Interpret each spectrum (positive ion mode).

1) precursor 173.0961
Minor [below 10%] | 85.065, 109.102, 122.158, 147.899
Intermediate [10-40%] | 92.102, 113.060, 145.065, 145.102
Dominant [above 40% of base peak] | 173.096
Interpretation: Best ion formula, uncertain: C12H13O+. May be an in-source fragment. The spectrum may be mixed. Elutes at 249 s. CE 30.

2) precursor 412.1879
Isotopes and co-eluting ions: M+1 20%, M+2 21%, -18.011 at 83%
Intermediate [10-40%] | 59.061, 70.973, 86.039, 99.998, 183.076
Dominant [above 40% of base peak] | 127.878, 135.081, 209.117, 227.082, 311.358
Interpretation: Best ion formula, uncertain: C21H31ClNO5+. Much of the strong signal is not assigned to this ion. Elutes at 249 s. CE 30.

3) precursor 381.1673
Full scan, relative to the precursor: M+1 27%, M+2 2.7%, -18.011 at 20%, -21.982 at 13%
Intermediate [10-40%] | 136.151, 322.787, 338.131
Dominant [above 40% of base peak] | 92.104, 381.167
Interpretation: Composition C21H26NaO5+; not identified further. This ion alone may not settle the call. Much of the strong signal is not assigned to this ion. Elutes at 250 s. CE 30.

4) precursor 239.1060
Minor [below 10%] | 62.923, 91.055 [C7H7+], 92.102, 95.086 [C7H11+], 123.081 [C8H11O+], 131.118 [C6H15N2O+], 135.081, 181.866, 193.123
Intermediate [10-40%] | 133.087 [C6H13O3+]
Dominant [above 40% of base peak] | 89.060 [C4H9O2+], 102.128 [C6H16N+], 239.106 [precursor]
Interpretation: Best ion formula, uncertain: C8H19N2O4S+. This spectrum alone may not be enough to confirm it. The spectrum may be mixed. Elutes at 250 s. CE 30.
Structure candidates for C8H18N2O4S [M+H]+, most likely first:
- 4-(2-Hydroxyethyl)-1-piperazineethanesulfonic acid, O=S(=O)(O)CCN1CCN(CCO)CC1 0.35
- something else 0.65

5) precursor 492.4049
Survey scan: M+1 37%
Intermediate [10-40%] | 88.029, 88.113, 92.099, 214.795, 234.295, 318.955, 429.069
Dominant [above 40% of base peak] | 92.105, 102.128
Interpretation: Best ion formula, uncertain: C30H54NO4+. Much of the strong signal is not assigned to this ion. Elutes at 250 s. CE 30.

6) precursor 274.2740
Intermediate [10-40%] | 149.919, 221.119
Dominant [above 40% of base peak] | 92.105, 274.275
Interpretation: Best ion formula, uncertain: C16H36NO2+. The spectrum may be mixed. Elutes at 253 s. CE 30.

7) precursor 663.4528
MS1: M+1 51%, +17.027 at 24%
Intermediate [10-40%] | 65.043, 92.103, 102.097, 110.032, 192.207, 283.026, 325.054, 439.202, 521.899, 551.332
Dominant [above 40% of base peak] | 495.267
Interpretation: Composition C42H64O4P+; not identified further. This scan alone may not settle the call. Elutes at 254 s. CE 30.

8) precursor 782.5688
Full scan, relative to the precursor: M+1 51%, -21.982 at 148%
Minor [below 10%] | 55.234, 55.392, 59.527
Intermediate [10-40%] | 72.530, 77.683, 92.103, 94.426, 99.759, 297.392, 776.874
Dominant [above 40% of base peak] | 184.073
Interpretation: Composition C42H82NNaO8P+; not identified further. This ion alone may not settle the call. Much of the strong signal is not assigned to this ion. Elutes at 255 s. CE 30.

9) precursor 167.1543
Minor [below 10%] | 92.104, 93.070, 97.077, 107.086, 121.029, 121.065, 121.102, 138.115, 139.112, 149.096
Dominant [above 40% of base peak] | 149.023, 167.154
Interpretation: Best ion formula, uncertain: C10H19N2+. This spectrum alone may not be enough to confirm it. The spectrum may be mixed. Elutes at 257 s. CE 30.

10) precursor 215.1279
Dominant [above 40% of base peak] | 92.103, 97.065 [C6H9O+], 98.984, 109.101 [C8H13+], 112.061, 123.081 [C8H11O+ (C3H8O3 lost)], 155.071 [C8H11O3+ (C3H8O lost)]
Interpretation: Best ion formula, uncertain: C11H19O4+. This spectrum alone may not be enough to confirm it. The spectrum may be mixed. Elutes at 258 s. CE 30.

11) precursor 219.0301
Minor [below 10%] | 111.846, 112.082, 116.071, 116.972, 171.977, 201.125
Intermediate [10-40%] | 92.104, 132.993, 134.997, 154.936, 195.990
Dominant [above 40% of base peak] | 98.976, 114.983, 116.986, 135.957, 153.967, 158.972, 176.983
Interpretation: Reads as inorganic or metal-containing ion. The spectrum may be mixed. Elutes at 262 s. CE 30.

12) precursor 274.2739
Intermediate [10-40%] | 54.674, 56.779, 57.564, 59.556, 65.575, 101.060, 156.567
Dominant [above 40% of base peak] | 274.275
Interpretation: Best ion formula, uncertain: C16H36NO2+. This ion alone may not settle the call. The spectrum may be mixed. Elutes at 262 s. CE 30.

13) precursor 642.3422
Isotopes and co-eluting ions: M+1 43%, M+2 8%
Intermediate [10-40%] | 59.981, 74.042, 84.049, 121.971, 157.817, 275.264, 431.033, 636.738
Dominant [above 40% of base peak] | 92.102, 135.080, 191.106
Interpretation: Best ion formula, uncertain: C39H48NO7+. Much of the strong signal is not assigned to this ion. Elutes at 264 s. CE 30.

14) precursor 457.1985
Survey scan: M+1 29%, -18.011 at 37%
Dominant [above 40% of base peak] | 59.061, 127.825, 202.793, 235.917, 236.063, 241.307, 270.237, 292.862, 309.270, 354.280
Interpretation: Composition C24H34KO6+; not identified further. This ion alone may not settle the call. Much of the strong signal is not assigned to this ion. Elutes at 265 s. CE 30.

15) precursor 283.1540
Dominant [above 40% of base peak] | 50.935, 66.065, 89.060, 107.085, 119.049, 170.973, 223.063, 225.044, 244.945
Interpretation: Best ion formula, uncertain: C15H23O5+. Much of the strong signal is not assigned to this ion. The spectrum may be mixed. Elutes at 266 s. CE 30.

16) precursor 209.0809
Minor [below 10%] | 107.050 [C7H7O+]
Intermediate [10-40%] | 149.023 [C8H5O3+ (C3H8O lost)]
Dominant [above 40% of base peak] | 135.080 [C9H11O+ (C2H2O3 lost)]
Interpretation: C11H13O4+; most likely C11H12O4 as [M+H]+. No structure assigned. The spectrum may be mixed. Elutes at 267 s. CE 30.

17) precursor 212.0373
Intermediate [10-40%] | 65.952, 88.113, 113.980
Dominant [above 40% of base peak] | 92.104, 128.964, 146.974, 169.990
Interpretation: Likely iron adduct ion: FeC8H14NO2+. This scan alone may not settle the call. The spectrum may be mixed. Elutes at 268 s. CE 30.

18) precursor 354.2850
Intermediate [10-40%] | 59.050 [C3H7O+], 70.044, 88.112, 90.870, 113.068, 333.726
Dominant [above 40% of base peak] | 103.076 [C5H11O2+]
Interpretation: Best ion formula, uncertain: C17H40NO6+. This scan alone may not settle the call. Elutes at 268 s. CE 30.

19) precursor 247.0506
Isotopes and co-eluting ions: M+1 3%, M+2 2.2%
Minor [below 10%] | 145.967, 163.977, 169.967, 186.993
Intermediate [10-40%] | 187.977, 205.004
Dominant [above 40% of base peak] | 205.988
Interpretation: Reads as inorganic or metal-containing ion. Elutes at 269 s. CE 30.

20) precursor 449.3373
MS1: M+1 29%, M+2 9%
Minor [below 10%] | 122.067, 136.084, 141.996, 198.764, 288.254 [C16H34NO3+], 421.378
Intermediate [10-40%] | 92.103, 210.121
Dominant [above 40% of base peak] | 59.061 [C2H7N2+]
Interpretation: Best ion formula, uncertain: C26H45N2O4+. Elutes at 271 s. CE 30.

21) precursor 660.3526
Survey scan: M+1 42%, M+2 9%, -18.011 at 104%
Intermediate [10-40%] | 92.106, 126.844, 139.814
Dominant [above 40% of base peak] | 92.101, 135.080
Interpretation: Best ion formula, uncertain: C39H50NO8+. This ion alone may not settle the call. Much of the strong signal is not assigned to this ion. Elutes at 271 s. CE 30.

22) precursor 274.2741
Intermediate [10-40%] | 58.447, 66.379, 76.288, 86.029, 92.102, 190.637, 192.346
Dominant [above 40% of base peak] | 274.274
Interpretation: Best ion formula, uncertain: C16H36NO2+. This scan alone may not settle the call. Much of the strong signal is not assigned to this ion. The spectrum may be mixed. Elutes at 272 s. CE 30.

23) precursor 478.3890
Minor [below 10%] | 75.045, 117.055 [C5H9O3+], 117.091 [C6H13O2+], 209.096, 209.138
Intermediate [10-40%] | 88.113 [C5H14N+], 135.080 [C9H11O+], 251.164
Dominant [above 40% of base peak] | 209.117 [C12H17O3+]
Interpretation: Best ion formula, uncertain: C29H52NO4+. The spectrum may be mixed. Elutes at 272 s. CE 30.

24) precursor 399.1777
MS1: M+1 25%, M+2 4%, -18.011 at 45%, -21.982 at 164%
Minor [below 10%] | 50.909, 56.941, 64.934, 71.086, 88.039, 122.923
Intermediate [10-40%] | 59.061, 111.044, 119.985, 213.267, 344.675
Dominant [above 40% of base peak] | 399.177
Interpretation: Composition C21H28NaO6+; not identified further. This ion alone may not settle the call. Elutes at 273 s. CE 30.

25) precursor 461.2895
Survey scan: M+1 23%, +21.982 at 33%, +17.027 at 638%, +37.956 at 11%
Minor [below 10%] | 76.052, 92.100, 103.137, 182.838, 188.779, 426.168
Intermediate [10-40%] | 59.061, 92.105, 117.091 [C6H13O2+], 213.908, 251.165 [C15H23O3+], 447.333
Dominant [above 40% of base peak] | 135.080 [C9H11O+], 209.117 [C12H17O3+]
Interpretation: [M+H]+ of C27H40O6; best candidate, uncertain: CC(C)OCC(O)COc1ccc(C(C)(C)c2ccc(OCC(O)COC(C)C)cc2)cc1. Class: Benzene and substituted derivatives. Elutes at 273 s. CE 30.
Structure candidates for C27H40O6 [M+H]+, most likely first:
- CC(C)OCC(O)COc1ccc(C(C)(C)c2ccc(OCC(O)COC(C)C)cc2)cc1 0.57
- something else 0.43

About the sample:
Sample origin: Homo sapiens
MS platform: Thermo Q Exactive Orbitrap
Method: lipidomics, positive mode
Extract: MeOH:MeCN:H2O (5:3:2)
Material: cultured CD34+-derived reticulocytes
Data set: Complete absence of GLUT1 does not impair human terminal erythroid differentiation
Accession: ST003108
